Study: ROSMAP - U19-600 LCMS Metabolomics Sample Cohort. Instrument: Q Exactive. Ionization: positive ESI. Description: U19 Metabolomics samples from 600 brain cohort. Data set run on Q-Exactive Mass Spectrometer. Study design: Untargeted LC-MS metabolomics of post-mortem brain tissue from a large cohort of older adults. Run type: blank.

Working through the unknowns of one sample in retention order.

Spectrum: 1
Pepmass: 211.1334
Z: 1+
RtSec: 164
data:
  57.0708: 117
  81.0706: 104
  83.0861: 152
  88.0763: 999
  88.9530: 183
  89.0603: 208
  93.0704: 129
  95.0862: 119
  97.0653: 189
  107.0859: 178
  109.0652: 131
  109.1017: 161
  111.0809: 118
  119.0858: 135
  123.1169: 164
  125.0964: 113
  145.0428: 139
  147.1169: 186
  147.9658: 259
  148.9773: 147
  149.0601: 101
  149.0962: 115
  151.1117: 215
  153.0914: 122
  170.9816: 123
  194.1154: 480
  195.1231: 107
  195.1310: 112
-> Ion C12H19O3+, likely [M+H]+ of C12H18O3; structure open. Confidence 0.91.
Annotated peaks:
m/z 57.0708 C4H9+
m/z 81.0706 C6H9+
m/z 83.0861 C6H11+
m/z 93.0704 C7H9+
m/z 95.0862 C7H11+
m/z 97.0653 C6H9O+
m/z 107.0859 C8H11+
m/z 109.0652 C7H9O+
m/z 109.1017 C8H13+
m/z 111.0809 C7H11O+
m/z 119.0858 C9H11+
m/z 123.1169 C9H15+
m/z 125.0964 C8H13O+
m/z 147.1169 C11H15+
m/z 149.0601 C9H9O2+
m/z 149.0962 C10H13O+
m/z 151.1117 C10H15O+
m/z 153.0914 C9H13O2+

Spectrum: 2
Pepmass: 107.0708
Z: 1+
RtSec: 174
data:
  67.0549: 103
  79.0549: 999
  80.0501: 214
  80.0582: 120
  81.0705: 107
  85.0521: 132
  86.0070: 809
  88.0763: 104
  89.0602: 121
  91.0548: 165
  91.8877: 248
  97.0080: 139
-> Ion formula C4H11O3+; adduct and structure open. A better scan would help confirm this. Some main peaks are unassigned, so the spectrum may be mixed.

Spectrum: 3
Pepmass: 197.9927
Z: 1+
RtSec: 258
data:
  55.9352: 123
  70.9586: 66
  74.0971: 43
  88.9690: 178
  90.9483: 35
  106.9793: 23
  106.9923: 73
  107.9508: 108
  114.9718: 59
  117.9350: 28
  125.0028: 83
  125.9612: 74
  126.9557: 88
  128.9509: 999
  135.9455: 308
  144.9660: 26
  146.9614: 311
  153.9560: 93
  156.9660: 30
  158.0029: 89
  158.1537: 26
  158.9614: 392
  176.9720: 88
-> Likely inorganic or metal-containing ion. Confidence 0.80.
